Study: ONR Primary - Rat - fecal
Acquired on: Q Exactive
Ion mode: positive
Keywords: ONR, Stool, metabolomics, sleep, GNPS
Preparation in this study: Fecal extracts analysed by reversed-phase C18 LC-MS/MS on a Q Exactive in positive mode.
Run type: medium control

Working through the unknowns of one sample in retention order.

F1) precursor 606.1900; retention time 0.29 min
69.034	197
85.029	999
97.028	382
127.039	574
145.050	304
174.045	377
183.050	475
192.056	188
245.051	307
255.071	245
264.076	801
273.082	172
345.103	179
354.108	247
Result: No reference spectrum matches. Tentative formulas, best first: C20H37N3O16P+, score 0.30.

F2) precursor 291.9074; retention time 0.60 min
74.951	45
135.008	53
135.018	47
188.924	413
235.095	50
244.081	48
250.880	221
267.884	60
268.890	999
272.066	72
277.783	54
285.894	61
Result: Likely inorganic or metal-containing ion. (p = 0.80)

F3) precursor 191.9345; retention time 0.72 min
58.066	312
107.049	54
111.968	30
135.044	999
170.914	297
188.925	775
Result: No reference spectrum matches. No formula scored well.
